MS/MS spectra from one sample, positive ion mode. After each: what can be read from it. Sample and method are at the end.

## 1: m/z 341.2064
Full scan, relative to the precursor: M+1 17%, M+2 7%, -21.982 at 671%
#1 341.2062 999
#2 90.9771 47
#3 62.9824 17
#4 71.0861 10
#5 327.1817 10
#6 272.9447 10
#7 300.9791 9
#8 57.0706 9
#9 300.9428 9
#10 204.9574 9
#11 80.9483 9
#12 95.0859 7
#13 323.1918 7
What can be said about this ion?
Fragments with one fitting formula: 95.0859 C7H11+, 71.0861 C5H11+, 57.0706 C4H9+. tR 500 s. Energy setting: 40.

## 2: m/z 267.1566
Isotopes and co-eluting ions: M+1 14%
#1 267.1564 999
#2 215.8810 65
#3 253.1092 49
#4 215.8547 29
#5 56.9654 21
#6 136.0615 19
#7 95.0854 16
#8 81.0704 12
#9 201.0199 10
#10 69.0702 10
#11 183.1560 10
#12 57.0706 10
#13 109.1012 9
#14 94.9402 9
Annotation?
Ion formula C13H24NaO4+; adduct and structure open. A better scan would help confirm this. tR 500 s. Energy setting: 40.

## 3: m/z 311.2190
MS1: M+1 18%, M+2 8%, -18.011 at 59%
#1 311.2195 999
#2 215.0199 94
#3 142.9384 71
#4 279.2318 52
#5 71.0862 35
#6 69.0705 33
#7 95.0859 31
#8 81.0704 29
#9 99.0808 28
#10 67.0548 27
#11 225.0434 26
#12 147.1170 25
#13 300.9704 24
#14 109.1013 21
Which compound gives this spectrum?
Ion formula probably C16H32NaO4+. A better scan would help confirm this. tR 500 s. Energy setting: 40.

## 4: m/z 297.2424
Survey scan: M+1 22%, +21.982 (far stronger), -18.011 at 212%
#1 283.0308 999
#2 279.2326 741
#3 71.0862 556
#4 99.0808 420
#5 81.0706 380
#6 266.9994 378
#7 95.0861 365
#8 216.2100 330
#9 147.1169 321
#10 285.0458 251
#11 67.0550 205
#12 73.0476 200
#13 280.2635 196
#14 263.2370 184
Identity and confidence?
Mass differences fit H2O to 279.2326. Ion formula C18H33O3+; adduct and structure open. A better scan would help confirm this. Confidence 0.98. tR 500 s. Energy setting: 40.

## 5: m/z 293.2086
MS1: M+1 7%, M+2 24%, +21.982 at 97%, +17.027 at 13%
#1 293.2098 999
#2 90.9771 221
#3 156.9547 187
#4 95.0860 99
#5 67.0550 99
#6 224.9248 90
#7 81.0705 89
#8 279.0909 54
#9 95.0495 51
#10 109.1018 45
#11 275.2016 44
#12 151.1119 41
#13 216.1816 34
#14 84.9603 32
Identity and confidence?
Fragments with one fitting formula: 95.0860 C7H11+, 81.0705 C6H9+, 67.0550 C5H7+. tR 501 s. Energy setting: 40.

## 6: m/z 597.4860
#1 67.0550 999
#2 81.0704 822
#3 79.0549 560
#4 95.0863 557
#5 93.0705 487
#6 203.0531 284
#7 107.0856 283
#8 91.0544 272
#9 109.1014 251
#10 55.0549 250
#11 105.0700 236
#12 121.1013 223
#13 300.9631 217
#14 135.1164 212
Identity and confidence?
Main product ions: 95.0863 C7H11+, 81.0704 C6H9+, 79.0549 C6H7+, 67.0550 C5H7+. Ion formula probably C39H65O4+. The spectrum may be mixed. tR 501 s. Energy setting: 40.

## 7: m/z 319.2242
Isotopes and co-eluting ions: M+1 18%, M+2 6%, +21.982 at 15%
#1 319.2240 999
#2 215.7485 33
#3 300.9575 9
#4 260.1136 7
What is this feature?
Ion formula C18H32NaO3+; adduct and structure open. This ion alone may not settle the call. tR 501 s. Energy setting: 40.

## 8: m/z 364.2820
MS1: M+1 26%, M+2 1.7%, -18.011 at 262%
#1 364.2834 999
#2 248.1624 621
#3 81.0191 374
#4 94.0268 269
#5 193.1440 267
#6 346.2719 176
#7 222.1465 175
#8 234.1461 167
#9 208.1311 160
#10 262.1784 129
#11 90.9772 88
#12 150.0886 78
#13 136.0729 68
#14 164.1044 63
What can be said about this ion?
Mass differences fit H2O to 346.2719. Ranked ion formulas (unconfirmed): C20H39NNaO3+ (86% of fragment height). tR 501 s. Energy setting: 40.

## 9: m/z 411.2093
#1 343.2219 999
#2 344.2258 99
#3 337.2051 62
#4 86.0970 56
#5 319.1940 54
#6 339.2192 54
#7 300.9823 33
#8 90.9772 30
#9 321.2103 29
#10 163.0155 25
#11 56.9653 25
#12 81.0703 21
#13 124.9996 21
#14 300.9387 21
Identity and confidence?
Fragments with one fitting formula: 86.0970 C5H12N+. Ranked ion formulas (unconfirmed): C24H31N2O2S+ (77% of fragment height). The spectrum may be mixed. tR 501 s. Energy setting: 40.

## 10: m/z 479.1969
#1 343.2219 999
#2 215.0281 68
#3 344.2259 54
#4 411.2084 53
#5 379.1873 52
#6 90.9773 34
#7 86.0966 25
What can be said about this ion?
Unknown. The spectrum may be mixed. tR 501 s. Energy setting: 40.

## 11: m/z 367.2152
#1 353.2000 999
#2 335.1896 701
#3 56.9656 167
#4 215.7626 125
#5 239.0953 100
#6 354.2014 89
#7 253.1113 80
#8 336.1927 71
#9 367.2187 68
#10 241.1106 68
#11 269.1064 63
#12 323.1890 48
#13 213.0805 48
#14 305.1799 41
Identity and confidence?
Mass differences fit CH4O to 335.1896. Ranked ion formulas (unconfirmed): C17H35O6S+ (67% of fragment height). The spectrum may be mixed. tR 501 s. Energy setting: 40.

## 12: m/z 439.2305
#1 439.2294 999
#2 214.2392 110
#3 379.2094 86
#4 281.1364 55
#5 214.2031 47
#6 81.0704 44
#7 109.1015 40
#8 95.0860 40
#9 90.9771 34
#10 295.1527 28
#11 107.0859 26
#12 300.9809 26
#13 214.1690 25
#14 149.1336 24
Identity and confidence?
Mass differences fit C2H4O2 to 379.2094. Fragments with one fitting formula: 109.1015 C8H13+, 95.0860 C7H11+, 81.0704 C6H9+. The spectrum may be mixed. tR 501 s. Energy setting: 40.

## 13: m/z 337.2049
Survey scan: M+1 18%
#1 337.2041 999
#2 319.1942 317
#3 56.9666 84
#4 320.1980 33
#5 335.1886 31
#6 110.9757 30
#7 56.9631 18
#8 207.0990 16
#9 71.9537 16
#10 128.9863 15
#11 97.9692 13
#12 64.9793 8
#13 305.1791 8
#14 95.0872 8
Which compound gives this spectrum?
Mass differences fit H2O to 319.1942. Ranked ion formulas (unconfirmed): C16H33O5S+ (42% of fragment height). tR 502 s. Energy setting: 40.

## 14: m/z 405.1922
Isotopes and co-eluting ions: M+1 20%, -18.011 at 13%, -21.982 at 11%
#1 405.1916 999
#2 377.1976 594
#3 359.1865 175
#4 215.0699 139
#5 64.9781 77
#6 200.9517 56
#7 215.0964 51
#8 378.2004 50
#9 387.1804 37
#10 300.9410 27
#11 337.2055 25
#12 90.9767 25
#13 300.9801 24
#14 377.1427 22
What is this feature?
Mass differences fit CO to 377.1976, CH2O2 to 359.1865. tR 502 s. Energy setting: 40.

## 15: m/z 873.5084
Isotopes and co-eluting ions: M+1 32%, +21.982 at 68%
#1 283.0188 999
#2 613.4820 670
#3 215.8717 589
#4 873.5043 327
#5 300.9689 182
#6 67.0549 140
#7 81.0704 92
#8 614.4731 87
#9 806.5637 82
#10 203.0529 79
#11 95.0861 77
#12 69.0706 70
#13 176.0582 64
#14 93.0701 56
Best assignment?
Fragments with one fitting formula: 95.0861 C7H11+, 81.0704 C6H9+, 67.0549 C5H7+. tR 502 s. Energy setting: 40.

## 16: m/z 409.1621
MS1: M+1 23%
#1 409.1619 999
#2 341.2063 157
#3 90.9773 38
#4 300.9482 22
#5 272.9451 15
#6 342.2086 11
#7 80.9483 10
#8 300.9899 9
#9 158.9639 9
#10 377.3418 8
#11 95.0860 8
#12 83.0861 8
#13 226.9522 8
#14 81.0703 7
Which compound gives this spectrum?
Ion formula probably C22H26NaO6+. A better scan would help confirm this. tR 502 s. Energy setting: 40.

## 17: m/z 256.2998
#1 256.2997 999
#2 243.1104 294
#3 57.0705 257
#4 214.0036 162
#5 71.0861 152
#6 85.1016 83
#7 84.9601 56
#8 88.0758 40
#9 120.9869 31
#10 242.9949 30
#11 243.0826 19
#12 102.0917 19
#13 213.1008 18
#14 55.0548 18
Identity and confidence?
Main product ions: 85.1016 C6H13+, 71.0861 C5H11+, 57.0705 C4H9+, 55.0548 C4H7+. Ion formula probably C17H38N+. The spectrum may be mixed. tR 502 s. Energy setting: 40.

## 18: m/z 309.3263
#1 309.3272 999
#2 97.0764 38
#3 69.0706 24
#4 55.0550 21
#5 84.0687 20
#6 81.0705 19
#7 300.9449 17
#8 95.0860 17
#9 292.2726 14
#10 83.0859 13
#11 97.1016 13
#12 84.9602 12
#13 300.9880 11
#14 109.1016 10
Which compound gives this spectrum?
Fragments: 97.0764 C5H9N2+, 95.0860 C7H11+, 83.0859 C6H11+, 81.0705 C6H9+, 69.0706 C5H9+, 55.0550 C4H7+. C20H41N2+; most likely C20H40N2 as [M+H]+. No structure assigned. Confidence 0.88. The spectrum may be mixed. tR 502 s. Energy setting: 40.
Structure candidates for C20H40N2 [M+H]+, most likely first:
2-heptadecyl-4,5-dihydro-1H-imidazole, CCCCCCCCCCCCCCCCCC1=NCCN1 0.28
2-(15-methylhexadecyl)-4,5-dihydro-1H-imidazole, CC(C)CCCCCCCCCCCCCCC1=NCCN1 0.08
none of these 0.64

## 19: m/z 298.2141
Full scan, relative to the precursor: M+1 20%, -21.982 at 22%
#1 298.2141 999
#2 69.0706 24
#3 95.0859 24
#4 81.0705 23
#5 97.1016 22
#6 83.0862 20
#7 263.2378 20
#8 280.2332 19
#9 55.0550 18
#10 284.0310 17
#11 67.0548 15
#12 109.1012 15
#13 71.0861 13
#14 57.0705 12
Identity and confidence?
C18H29NNaO+; most likely C18H29NO as [M+Na]+. No structure assigned. This ion alone may not settle the call. Confidence 0.89. tR 503 s. Energy setting: 40.

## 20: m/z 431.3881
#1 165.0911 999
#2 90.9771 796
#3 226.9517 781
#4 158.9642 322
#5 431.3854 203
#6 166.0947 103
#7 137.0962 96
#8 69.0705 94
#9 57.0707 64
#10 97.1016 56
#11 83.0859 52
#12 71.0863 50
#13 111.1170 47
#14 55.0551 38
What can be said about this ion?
Fragment formulas: 165.0911 C10H13O2+, 137.0962 C9H13O+, 69.0705 C5H9+, 57.0707 C4H9+. Likely alpha-Tocopherol, Cc1c(C)c2c(c(C)c1O)CCC(C)(CCCC(C)CCCC(C)CCCC(C)C)O2 or a close isomer (C29H50O2, [M+H]+). Some main peaks are unassigned, so the spectrum may be mixed. The spectrum may be mixed. tR 503 s. Energy setting: 40.

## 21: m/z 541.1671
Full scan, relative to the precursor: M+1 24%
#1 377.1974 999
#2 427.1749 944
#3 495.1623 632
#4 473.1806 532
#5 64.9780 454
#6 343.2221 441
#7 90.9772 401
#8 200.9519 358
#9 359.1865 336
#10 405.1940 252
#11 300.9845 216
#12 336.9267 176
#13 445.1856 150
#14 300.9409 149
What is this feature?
Mass differences fit CH2O2 to 495.1623. Ranked ion formulas (unconfirmed): C24H33N2O8S2+ (77% of fragment height). tR 503 s. Energy setting: 40.

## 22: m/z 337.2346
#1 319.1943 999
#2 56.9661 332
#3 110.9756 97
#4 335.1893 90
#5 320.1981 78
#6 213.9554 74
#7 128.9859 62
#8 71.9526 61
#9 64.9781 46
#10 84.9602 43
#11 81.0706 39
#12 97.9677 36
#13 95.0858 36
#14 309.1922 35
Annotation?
Ion formula probably C18H34NaO4+. This spectrum alone may not be enough to confirm it. The spectrum may be mixed. tR 504 s. Energy setting: 40.

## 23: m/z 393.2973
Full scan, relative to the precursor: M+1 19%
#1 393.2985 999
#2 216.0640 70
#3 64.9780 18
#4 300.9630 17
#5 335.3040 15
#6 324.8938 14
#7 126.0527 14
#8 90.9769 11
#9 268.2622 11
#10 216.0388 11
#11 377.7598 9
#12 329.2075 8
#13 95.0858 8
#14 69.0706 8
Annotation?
Fragments with one fitting formula: 95.0858 C7H11+, 69.0706 C5H9+. tR 504 s. Energy setting: 40.

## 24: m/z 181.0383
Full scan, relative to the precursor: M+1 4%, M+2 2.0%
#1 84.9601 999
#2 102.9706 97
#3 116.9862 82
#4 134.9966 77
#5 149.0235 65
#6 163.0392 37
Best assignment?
Reads as inorganic or metal-containing ion. Confidence 0.80. tR 504 s. Energy setting: 40.

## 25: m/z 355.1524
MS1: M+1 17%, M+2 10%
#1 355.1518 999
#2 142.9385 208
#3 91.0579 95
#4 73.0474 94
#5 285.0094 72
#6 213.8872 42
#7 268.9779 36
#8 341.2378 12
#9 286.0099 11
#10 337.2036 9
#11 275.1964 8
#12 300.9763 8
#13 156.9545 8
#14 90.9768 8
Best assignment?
Reads as siloxane background ion. Confidence 0.95. tR 504 s. Energy setting: 40.

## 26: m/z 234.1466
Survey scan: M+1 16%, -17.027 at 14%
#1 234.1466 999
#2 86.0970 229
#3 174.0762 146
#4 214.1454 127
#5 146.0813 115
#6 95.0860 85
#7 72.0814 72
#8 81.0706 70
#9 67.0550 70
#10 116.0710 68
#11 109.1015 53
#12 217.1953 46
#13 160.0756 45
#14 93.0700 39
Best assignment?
Fragments with one fitting formula: 146.0813 C6H12NO3+, 95.0860 C7H11+, 86.0970 C5H12N+. tR 504 s. Energy setting: 40.

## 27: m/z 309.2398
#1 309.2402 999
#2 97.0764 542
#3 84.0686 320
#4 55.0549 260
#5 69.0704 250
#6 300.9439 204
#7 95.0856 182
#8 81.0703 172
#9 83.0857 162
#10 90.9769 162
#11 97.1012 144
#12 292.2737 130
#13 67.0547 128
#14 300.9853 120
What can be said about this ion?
Fragments with one fitting formula: 97.0764 C5H9N2+, 69.0704 C5H9+, 55.0549 C4H7+. Ranked ion formulas (unconfirmed): C15H29N6O+ (71% of fragment height). The spectrum may be mixed. tR 504 s. Energy setting: 40.

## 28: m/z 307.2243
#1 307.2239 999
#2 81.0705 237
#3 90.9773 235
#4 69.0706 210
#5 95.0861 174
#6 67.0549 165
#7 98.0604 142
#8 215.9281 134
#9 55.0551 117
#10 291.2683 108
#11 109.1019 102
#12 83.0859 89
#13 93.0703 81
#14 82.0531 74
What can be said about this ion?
Fragment formulas: 109.1019 C8H13+, 95.0861 C7H11+, 81.0705 C6H9+, 69.0706 C5H9+, 67.0549 C5H7+, 55.0551 C4H7+. Ion formula probably C17H32NaO3+. Confidence 0.51. The spectrum may be mixed. tR 504 s. Energy setting: 40.

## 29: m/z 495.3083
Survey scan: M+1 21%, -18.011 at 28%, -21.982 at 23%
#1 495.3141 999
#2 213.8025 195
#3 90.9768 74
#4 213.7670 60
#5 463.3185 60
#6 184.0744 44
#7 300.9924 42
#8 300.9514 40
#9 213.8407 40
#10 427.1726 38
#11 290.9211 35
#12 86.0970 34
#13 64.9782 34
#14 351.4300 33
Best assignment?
Fragments with one fitting formula: 86.0970 C5H12N+. tR 505 s. Energy setting: 40.

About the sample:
Source: Triticum aestivum
MS platform: Thermo Q Exactive HF-X Orbitrap
Extract: 80% methanol
Material: grain
Strain: Zhengmai 7698
Method: positive polarity, C18
Sample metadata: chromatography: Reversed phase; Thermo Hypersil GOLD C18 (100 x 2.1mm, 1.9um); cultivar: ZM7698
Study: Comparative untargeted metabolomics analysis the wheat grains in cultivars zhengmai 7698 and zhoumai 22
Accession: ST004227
